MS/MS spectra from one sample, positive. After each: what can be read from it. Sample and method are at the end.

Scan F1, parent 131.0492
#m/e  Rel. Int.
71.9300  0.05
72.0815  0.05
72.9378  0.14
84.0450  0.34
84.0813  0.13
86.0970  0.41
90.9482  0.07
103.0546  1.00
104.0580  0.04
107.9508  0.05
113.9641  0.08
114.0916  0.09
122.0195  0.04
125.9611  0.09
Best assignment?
Neutral losses: CO to 103.0546. Low-mass fragments fit 103.0546 C8H7+, 84.0813 C5H10N+. Formula: undetermined. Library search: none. tR 31 s.

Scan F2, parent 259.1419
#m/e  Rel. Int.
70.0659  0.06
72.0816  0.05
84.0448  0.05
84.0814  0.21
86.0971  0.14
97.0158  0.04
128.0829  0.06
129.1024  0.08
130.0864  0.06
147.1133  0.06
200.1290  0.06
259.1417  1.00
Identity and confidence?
Best ion formula, uncertain: C13H20N2NaO2+. This ion alone may not settle the call. tR 43 s.
Assigned peaks: 259.1417 = precursor | 200.1290 = C11H17N2Na+• | 147.1133 = C6H15N2O2+ | 130.0864 = C6H12NO2+ | 129.1024 = C6H13N2O+ | 97.0158 = C4H3NO2+• | 86.0971 = C5H12N+ | 84.0814 = C5H10N+ | 84.0448 = C4H6NO+ | 72.0816 = C4H10N+ | 70.0659 = C4H8N+

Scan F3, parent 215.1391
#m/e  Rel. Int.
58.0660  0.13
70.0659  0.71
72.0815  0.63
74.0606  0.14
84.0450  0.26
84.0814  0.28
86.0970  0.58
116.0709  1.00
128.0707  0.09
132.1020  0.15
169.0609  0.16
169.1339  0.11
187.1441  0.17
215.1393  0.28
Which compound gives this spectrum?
Likely formula C10H18N2O3 ([M+H]+, ion C10H19N2O3+). Likely class: Carboxylic acids and derivatives. This scan alone may not settle the call. tR 34 s.
Assigned peaks: 215.1393 = precursor | 187.1441 = C9H19N2O2+ (CO lost) | 169.1339 = C9H17N2O+ (CH2O2 lost) | 132.1020 = C6H14NO2+ (C4H5NO lost) | 128.0707 = C6H10NO2+ (C4H9NO lost) | 116.0709 = C5H10NO2+ (C5H9NO lost) | 86.0970 = C5H12N+ | 84.0814 = C5H10N+ | 84.0450 = C4H6NO+ | 74.0606 = C3H8NO+ | 72.0815 = C4H10N+ | 70.0659 = C4H8N+ | 58.0660 = C3H8N+

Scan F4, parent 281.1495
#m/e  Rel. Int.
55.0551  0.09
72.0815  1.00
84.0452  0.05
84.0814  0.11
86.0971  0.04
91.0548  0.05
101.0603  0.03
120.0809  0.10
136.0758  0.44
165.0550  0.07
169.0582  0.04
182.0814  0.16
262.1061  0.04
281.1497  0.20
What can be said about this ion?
[M+H]+ of C14H20N2O4; probably Val-Tyr, CC(C)C(N)C(=O)NC(Cc1ccc(O)cc1)C(=O)O or a near isomer. Likely class: Carboxylic acids and derivatives. tR 32 s.
Structure candidates for C14H20N2O4 [M+H]+, most likely first: Val-Tyr, CC(C)C(N)C(=O)NC(Cc1ccc(O)cc1)C(=O)O, p=71% | something else, p=29%
Assigned peaks: 281.1497 = precursor | 182.0814 = C9H12NO3+ (C5H9NO lost) | 165.0550 = C9H9O3+ | 136.0758 = C8H10NO+ | 120.0809 = C8H10N+ | 91.0548 = C7H7+ | 86.0971 = C5H12N+ | 84.0814 = C5H10N+ | 84.0452 = C4H6NO+ | 72.0815 = C4H10N+ | 55.0551 = C4H7+

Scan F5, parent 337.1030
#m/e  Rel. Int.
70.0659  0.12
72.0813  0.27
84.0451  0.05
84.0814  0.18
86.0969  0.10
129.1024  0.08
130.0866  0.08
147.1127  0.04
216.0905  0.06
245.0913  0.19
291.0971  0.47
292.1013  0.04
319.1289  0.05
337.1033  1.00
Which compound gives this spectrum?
Best ion formula, uncertain: C15H17N2O7+. tR 32 s.
Assigned peaks: 337.1033 = precursor | 291.0971 = C14H15N2O5+ (CH2O2 lost) | 216.0905 = C12H12N2O2+• | 130.0866 = C6H12NO2+ | 86.0969 = C5H12N+ | 84.0814 = C5H10N+ | 84.0451 = C4H6NO+ | 72.0813 = C4H10N+ | 70.0659 = C4H8N+

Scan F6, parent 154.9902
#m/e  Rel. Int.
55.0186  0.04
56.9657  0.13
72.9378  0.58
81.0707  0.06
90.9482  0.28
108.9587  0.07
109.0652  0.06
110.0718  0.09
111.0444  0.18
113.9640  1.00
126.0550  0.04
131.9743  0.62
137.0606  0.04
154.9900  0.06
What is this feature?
Likely inorganic or metal-containing ion. tR 46 s.

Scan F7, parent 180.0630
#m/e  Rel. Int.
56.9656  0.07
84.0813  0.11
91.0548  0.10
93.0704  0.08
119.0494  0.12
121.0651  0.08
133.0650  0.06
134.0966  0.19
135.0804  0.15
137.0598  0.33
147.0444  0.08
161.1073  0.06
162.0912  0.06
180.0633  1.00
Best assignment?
The ion is C7H11NNaO3+. This ion alone may not settle the call. tR 33 s.

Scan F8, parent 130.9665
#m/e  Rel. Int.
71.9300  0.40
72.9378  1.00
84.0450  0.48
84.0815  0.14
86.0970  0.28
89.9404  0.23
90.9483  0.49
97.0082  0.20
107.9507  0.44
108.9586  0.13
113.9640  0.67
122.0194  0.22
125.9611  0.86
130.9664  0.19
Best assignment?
Likely inorganic or metal-containing ion. tR 45 s.

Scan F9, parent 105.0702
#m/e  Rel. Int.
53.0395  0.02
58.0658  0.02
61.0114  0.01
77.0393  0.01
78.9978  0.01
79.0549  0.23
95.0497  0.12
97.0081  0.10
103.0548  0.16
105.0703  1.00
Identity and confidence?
The ion is C8H9+. tR 39 s.

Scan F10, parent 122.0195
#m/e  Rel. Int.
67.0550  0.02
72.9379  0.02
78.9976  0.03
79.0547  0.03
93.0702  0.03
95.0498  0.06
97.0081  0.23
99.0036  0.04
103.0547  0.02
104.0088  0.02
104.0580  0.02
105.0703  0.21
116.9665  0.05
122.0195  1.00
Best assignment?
Formula: undetermined. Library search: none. tR 39 s.

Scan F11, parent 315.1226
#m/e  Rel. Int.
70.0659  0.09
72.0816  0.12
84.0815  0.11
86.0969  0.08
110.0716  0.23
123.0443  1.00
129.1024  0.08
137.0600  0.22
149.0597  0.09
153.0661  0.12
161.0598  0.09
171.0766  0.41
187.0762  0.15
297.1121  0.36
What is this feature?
Neutral losses: H2O to 297.1121. Low-mass fragments fit 171.0766 C7H11N2O3+, 153.0661 C7H9N2O2+, 137.0600 C8H9O2+, 129.1024 C6H13N2O+, 123.0443 C7H7O2+, 110.0716 C5H8N3+, 86.0969 C5H12N+. Possible markers: 110.0716 (histidine immonium). Formula: undetermined. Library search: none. tR 41 s.

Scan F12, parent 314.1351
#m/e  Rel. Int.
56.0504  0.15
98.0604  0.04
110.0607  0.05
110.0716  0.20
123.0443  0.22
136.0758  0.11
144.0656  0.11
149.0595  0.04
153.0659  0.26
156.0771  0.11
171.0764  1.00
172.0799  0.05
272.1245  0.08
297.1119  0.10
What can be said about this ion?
Formula candidates: C13H20N3O6+ 0.57. The first would be C13H19N3O6 as [M+H]+. Under C13H20N3O6+: main product ions: 272.1245 C11H18N3O5+, 171.0764 C7H11N2O3+, 156.0771 C6H10N3O2+, 153.0659 C7H9N2O2+, 149.0595 C9H9O2+, 144.0656 C6H10NO3+, 136.0758 C8H10NO+, 123.0443 C7H7O2+, 110.0716 C5H8N3+, 110.0607 C6H8NO+, 98.0604 C5H8NO+, 56.0504 C3H6N+. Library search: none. tR 43 s.

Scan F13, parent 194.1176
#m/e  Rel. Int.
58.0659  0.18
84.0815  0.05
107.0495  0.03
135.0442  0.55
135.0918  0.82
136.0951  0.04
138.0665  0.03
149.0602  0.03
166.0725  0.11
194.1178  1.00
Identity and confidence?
Best ion formula, uncertain: C11H16NO2+. tR 34 s.

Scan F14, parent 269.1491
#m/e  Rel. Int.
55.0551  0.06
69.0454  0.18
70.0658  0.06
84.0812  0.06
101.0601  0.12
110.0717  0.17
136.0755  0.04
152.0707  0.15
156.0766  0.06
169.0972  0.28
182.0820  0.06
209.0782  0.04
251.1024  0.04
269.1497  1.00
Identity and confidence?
Best ion formula, uncertain: C13H21N2O4+. This ion alone may not settle the call. tR 29 s.
Assigned peaks: 269.1497 = precursor | 182.0820 = C9H12NO3+ (C4H9NO lost) | 169.0972 = C8H13N2O2+ | 152.0707 = C8H10NO2+ | 136.0755 = C8H10NO+ | 101.0601 = C5H9O2+ | 84.0812 = C5H10N+ | 70.0658 = C4H8N+ | 69.0454 = C3H5N2+ | 55.0551 = C4H7+

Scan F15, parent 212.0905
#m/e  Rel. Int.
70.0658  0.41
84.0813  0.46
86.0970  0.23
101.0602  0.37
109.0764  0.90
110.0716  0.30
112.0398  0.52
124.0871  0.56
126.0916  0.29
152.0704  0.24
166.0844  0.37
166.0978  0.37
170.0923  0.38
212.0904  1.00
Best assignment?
Neutral losses: CH2O2 to 166.0844, C2H4O2 to 152.0704, C3H2O3 to 126.0916. Low-mass fragments fit 170.0923 C7H12N3O2+, 166.0978 C8H12N3O+, 152.0704 C8H10NO2+, 126.0916 C7H12NO+, 112.0398 C5H6NO2+, 110.0716 C5H8N3+, 109.0764 C6H9N2+, 101.0602 C5H9O2+, 86.0970 C5H12N+, 84.0813 C5H10N+. Possible markers: 110.0716 (histidine immonium), 86.0970 (leucine or isoleucine immonium), 84.0813 (lysine or pipecolate immonium). Formula: undetermined. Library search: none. tR 28 s.

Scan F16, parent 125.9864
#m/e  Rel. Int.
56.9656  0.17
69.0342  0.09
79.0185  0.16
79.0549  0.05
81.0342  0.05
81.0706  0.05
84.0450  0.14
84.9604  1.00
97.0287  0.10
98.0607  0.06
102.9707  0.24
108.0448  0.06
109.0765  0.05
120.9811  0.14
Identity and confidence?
Likely calcium adduct ion: CaC3H4NO2+. tR 36 s.

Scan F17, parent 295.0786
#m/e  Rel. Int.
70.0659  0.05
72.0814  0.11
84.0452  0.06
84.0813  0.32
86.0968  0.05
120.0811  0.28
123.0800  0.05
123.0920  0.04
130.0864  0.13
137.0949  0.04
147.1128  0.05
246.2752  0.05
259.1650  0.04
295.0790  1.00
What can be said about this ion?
Low-mass fragments fit 147.1128 C6H15N2O2+, 130.0864 C6H12NO2+, 120.0811 C8H10N+, 86.0968 C5H12N+, 84.0813 C5H10N+. Possible markers: 120.0811 (phenylalanine immonium), 86.0968 (leucine or isoleucine immonium), 84.0813 (lysine or pipecolate immonium). Formula: undetermined. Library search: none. tR 37 s.

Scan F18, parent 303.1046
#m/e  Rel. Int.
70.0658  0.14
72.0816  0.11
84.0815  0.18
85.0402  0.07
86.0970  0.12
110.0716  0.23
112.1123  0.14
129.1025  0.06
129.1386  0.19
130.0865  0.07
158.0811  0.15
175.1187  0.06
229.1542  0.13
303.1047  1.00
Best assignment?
Low-mass fragments fit 158.0811 C7H12NO3+, 130.0865 C6H12NO2+, 112.1123 C7H14N+, 86.0970 C5H12N+, 85.0402 C3H5N2O+. Possible markers: 86.0970 (leucine or isoleucine immonium). Formula: undetermined. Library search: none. tR 29 s.

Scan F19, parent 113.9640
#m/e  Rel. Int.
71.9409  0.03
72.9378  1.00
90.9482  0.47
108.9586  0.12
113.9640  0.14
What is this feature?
Likely iron adduct ion: FeC2H4NO+. tR 33 s.

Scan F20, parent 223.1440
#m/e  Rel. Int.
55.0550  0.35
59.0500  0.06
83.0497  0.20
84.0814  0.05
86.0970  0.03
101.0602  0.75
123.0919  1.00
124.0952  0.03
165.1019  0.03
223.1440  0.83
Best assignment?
Best ion formula, uncertain: C12H19N2O2+. tR 31 s.
Assigned peaks: 223.1440 = precursor | 123.0919 = C7H11N2+ | 101.0602 = C5H9O2+ | 84.0814 = C5H10N+ | 83.0497 = C5H7O+ | 59.0500 = C3H7O+ | 55.0550 = C4H7+

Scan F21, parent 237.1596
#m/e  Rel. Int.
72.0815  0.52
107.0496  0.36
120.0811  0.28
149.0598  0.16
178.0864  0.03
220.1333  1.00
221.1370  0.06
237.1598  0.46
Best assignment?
[M+H]+ of C13H20N2O2; best candidate, uncertain: N-(4-aminobutyl)-3-(4-hydroxyphenyl)propanimidic acid, NCCCCNC(=O)CCc1ccc(O)cc1. tR 36 s.
Structure candidates for C13H20N2O2 [M+H]+, most likely first: N-(4-aminobutyl)-3-(4-hydroxyphenyl)propanimidic acid, NCCCCNC(=O)CCc1ccc(O)cc1, p=64% | N-(4-aminobutyl)-3-(2-hydroxyphenyl)propanamide, NCCCCNC(=O)CCc1ccccc1O, p=3% | something else, p=33%
Assigned peaks: 237.1598 = precursor | 220.1333 = C13H18NO2+ (NH3 lost) | 149.0598 = C9H9O2+ (C4H12N2 lost) | 120.0811 = C8H10N+ | 107.0496 = C7H7O+ | 72.0815 = C4H10N+

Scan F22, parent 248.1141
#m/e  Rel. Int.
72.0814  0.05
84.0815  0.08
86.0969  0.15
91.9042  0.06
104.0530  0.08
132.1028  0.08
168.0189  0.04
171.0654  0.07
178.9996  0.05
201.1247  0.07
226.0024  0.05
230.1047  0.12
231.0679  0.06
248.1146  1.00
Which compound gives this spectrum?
Best ion formula, uncertain: C11H14N5O2+. This ion alone may not settle the call. tR 42 s.

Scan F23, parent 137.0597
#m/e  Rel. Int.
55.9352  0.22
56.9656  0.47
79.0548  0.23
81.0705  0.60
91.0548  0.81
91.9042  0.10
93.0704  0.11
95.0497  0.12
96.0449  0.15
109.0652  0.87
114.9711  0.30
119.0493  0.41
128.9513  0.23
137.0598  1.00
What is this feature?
Likely formula C8H8O2 ([M+H]+, ion C8H9O2+). tR 37 s.
Structure candidates for C8H8O2 [M+H]+, most likely first: 4-ethylcyclohexa-3,5-diene-1,2-dione, CCC1=CC(=O)C(=O)C=C1, p=5% | 3-ethylcyclohexa-3,5-diene-1,2-dione, CCC1=CC=CC(=O)C1=O, p=5% | 2,6-Dimethylbenzoquinone, CC1=CC(=O)C=C(C)C1=O, p=4% | something else, p=86%
Assigned peaks: 137.0598 = precursor | 119.0493 = C8H7O+ (H2O lost) | 109.0652 = C7H9O+ (CO lost) | 95.0497 = C6H7O+ (C2H2O lost) | 93.0704 = C7H9+ (CO2 lost) | 91.0548 = C7H7+ (CH2O2 lost) | 81.0705 = C6H9+ (C2O2 lost) | 79.0548 = C6H7+ (C2H2O2 lost)

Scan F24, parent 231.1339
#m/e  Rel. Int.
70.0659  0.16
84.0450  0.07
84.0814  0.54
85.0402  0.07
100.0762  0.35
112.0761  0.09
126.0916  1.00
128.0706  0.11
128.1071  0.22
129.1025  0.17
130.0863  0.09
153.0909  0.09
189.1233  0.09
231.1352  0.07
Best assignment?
[M+H]+ of C10H18N2O4, probably N,N'-Diacetyl-lysine, CC(=O)NCCCCC(NC(C)=O)C(=O)O. Likely class: Carboxylic acids and derivatives. tR 30 s.
Structure candidates for C10H18N2O4 [M+H]+, most likely first: N,N'-Diacetyl-lysine, CC(=O)NCCCCC(NC(C)=O)C(=O)O, p=72% | something else, p=28%
Assigned peaks: 231.1352 = precursor | 189.1233 = C8H17N2O3+ (C2H2O lost) | 153.0909 = C9H13O2+ (CH6N2O2 lost) | 130.0863 = C6H12NO2+ | 129.1025 = C6H13N2O+ | 128.1071 = C7H14NO+ | 128.0706 = C6H10NO2+ | 126.0916 = C7H12NO+ | 112.0761 = C6H10NO+ | 100.0762 = C5H10NO+ (piece *CCCNC(C)=O) | 85.0402 = C3H5N2O+ | 84.0814 = C5H10N+ | 84.0450 = C4H6NO+ | 70.0659 = C4H8N+

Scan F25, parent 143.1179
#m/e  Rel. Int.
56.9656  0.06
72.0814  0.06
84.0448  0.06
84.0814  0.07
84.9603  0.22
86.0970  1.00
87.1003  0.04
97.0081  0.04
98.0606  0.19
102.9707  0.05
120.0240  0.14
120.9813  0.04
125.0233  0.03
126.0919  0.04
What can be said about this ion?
Best ion formula, uncertain: C7H15N2O+. tR 35 s.
Assigned peaks: 126.0919 = C7H12NO+ (NH3 lost) | 98.0606 = C5H8NO+ (C2H7N lost) | 86.0970 = C5H12N+ (C2H3NO lost) | 84.0814 = C5H10N+ (C2H5NO lost) | 84.0448 = C4H6NO+ (C3H9N lost) | 72.0814 = C4H10N+ (C3H5NO lost)

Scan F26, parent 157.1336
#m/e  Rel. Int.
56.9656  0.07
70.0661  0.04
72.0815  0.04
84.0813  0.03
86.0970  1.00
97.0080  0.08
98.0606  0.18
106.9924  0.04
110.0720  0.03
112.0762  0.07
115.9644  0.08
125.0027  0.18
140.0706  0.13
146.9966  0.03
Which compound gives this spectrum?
Likely formula C8H16N2O ([M+H]+, ion C8H17N2O+). tR 35 s.
Assigned peaks: 112.0762 = C6H10NO+ (C2H7N lost) | 98.0606 = C5H8NO+ (C3H9N lost) | 86.0970 = C5H12N+ (C3H5NO lost) | 72.0815 = C4H10N+ (C4H7NO lost) | 70.0661 = C4H8N+ (C4H9NO lost)

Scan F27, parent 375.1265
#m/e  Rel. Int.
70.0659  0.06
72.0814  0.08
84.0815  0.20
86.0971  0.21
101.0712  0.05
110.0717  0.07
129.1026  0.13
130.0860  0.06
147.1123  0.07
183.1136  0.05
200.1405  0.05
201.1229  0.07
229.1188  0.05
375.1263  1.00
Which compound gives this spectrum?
Low-mass fragments fit 130.0860 C6H12NO2+, 129.1026 C6H13N2O+, 110.0717 C5H8N3+, 101.0712 C4H9N2O+. Possible markers: 110.0717 (histidine immonium). Formula: undetermined. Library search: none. tR 33 s.

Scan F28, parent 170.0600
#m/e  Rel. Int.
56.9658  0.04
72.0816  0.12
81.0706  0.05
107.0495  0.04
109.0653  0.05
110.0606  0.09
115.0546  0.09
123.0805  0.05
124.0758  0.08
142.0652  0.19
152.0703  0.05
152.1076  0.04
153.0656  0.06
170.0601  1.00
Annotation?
[M+H-H2O]+ of C11H9NO2; a weak lead is Indoleacrylic acid, O=C(O)C=Cc1c[nH]c2ccccc12 or something close to it. tR 47 s.

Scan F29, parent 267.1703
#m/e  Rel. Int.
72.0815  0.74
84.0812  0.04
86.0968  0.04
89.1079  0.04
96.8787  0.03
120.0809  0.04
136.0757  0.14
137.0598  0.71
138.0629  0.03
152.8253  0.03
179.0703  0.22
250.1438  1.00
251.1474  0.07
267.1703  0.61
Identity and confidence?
[M+H]+ of C14H22N2O3, probably COc1cc(CCC(=O)NCCCCN)ccc1O. Likely class: Phenols. tR 46 s.
Structure candidates for C14H22N2O3 [M+H]+, most likely first: COc1cc(CCC(=O)NCCCCN)ccc1O, p=76% | something else, p=24%
Assigned peaks: 267.1703 = precursor | 250.1438 = C14H20NO3+ (NH3 lost) | 179.0703 = C10H11O3+ (piece *C(=O)CCc1ccc(O)c(OC)c1) | 137.0598 = C8H9O2+ (piece *Cc1ccc(O)c(OC)c1) | 136.0757 = C8H10NO+ | 120.0809 = C8H10N+ | 86.0968 = C5H12N+ | 72.0815 = C4H10N+ (piece *CCCCN)

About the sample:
Sample origin: Rattus norvegicus
Instrument: Q Exactive
Material: feces
Strain: Sprague Dawley
Time: time point 2
Treatment: prebiotic diet (GOS and polydextrose)
Method: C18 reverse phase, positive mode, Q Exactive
Extract: methanol-water methanol-water (1:1)
Latitude and longitude as deposited: 42.06 N, 87.67 W
Title: ONR Primary - Stool and Plasma
